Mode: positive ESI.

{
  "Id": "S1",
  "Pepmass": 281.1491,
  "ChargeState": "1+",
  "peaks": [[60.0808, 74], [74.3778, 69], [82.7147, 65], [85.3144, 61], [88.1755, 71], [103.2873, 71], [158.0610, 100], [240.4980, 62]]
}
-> Best ion formula, uncertain: C14H21N2O4+. Another ion of the same compound would help confirm this. Much of the strong signal is not assigned to this ion. RT 4.9 min. Energy setting: 50.

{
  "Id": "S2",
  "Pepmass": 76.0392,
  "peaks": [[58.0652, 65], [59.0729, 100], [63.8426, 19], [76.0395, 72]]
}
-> The ion is C2H6NO2+. RT 5.0 min. Energy setting: 50.

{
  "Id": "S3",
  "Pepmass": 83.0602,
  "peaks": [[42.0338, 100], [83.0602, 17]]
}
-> The ion is C4H7N2+. A better scan would help confirm this. RT 5.0 min. Energy setting: 50.

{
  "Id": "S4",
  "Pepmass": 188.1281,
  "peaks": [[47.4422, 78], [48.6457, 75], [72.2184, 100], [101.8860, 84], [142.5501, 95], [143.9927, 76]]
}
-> Best ion formula, uncertain: C9H18NO3+. Another ion of the same compound would help confirm this. Much of the strong signal is not assigned to this ion. RT 5.0 min. Energy setting: 50.

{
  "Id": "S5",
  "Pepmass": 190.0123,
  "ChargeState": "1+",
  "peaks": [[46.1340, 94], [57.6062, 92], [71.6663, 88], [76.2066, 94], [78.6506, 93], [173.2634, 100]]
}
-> The ion is C5H5KN5O+. Another ion of the same compound would help confirm this. Much of the strong signal is not assigned to this ion. RT 5.0 min. Energy setting: 50.

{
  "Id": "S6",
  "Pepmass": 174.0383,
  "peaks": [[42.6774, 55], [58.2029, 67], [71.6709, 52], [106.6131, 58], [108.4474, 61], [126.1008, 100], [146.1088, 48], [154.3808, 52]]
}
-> The ion is C5H5N5NaO+. Another ion of the same compound would help confirm this. Much of the strong signal is not assigned to this ion. RT 5.0 min. Energy setting: 50.

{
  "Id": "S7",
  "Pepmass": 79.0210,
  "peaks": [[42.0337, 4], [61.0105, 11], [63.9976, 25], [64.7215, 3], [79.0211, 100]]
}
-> Mass differences fit H2O to 61.0105. [M+H]+ of C2H6OS, probably Dimethyl sulfoxide, C[S+](C)[O-]. RT 5.0 min. Energy setting: 50.
Possible structures for C2H6OS [M+H]+ (probability): 0.89 Dimethyl sulfoxide, C[S+](C)[O-]; 0.11 none of these

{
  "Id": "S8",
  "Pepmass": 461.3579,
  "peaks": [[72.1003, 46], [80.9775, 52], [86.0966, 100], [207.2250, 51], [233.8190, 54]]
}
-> Best ion formula, uncertain: C24H49N2O6+. A better scan would help confirm this. Much of the strong signal is not assigned to this ion. RT 5.0 min. Energy setting: 50.

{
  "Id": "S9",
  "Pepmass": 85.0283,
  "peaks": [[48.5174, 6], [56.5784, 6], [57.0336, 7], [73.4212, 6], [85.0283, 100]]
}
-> Mass differences fit CO to 57.0336. The ion is C4H5O2+. A better scan would help confirm this. The spectrum may be mixed. RT 5.0 min. Energy setting: 50.

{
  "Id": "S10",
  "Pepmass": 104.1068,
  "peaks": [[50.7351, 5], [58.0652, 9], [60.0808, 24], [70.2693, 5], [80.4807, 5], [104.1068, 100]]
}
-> Mass differences fit C2H6O to 58.0652. Best structure, with high confidence: Choline, C[N+](C)(C)CCO (C5H14NO, [M]+). Class: Organonitrogen compounds. RT 5.0 min. Energy setting: 50.
Possible structures for C5H14NO [M]+ (probability): 0.93 Choline, C[N+](C)(C)CCO; 0.07 none of these

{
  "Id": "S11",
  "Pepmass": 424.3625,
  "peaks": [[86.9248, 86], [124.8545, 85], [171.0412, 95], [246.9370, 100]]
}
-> Best ion formula, uncertain: C22H50NO6+. A better scan would help confirm this. Much of the strong signal is not assigned to this ion. RT 5.0 min. Energy setting: 50.

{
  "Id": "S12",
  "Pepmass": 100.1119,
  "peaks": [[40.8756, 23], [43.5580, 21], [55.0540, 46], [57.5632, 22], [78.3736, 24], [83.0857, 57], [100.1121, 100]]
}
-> Mass differences fit NH3 to 83.0857, C2H7N to 55.0540. The ion is C6H14N+. RT 5.0 min. Energy setting: 50.

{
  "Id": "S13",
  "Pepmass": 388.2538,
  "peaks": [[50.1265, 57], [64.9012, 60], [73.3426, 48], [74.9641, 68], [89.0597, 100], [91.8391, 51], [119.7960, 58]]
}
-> Best ion formula, uncertain: C16H38NO9+. A better scan would help confirm this. Much of the strong signal is not assigned to this ion. RT 5.0 min. Energy setting: 50.

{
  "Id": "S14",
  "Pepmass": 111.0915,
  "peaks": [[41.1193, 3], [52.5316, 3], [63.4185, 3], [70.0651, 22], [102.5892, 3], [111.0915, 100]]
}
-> The ion is C6H11N2+. A better scan would help confirm this. RT 5.0 min. Energy setting: 50.

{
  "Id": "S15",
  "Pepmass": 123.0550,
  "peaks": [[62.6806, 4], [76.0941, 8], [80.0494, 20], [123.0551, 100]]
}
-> Mass differences fit HNCO to 80.0494. Ion C6H7N2O+, likely [M+H]+ of C6H6N2O; structure open. A better scan would help confirm this. RT 5.0 min. Energy setting: 50.
Possible structures for C6H6N2O [M+H]+ (probability): 0.39 Nicotinamide, NC(=O)c1cccnc1; 0.09 4H-pyrrolo[1,2-e][1,2,5]oxadiazine, C1=NOc2cccn2C1; 0.08 Isonicotinamide, NC(=O)c1ccncc1; 0.44 none of these

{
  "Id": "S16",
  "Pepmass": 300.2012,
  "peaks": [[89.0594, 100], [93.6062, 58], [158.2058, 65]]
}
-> Best ion formula, uncertain: C12H30NO7+. Another ion of the same compound would help confirm this. Much of the strong signal is not assigned to this ion. RT 5.0 min. Energy setting: 50.

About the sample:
Species: Homo sapiens (uninfected)
Mass spectrometer: Thermo Orbitrap Exploris 240
Run details: material: red blood cells; treatment: vehicle (DMSO); health: uninfected; time: 8 h; chromatography: HILIC; Atlantis Premier BEH Z-HILIC (100 x 2.1mm, 1.7um)
Dataset: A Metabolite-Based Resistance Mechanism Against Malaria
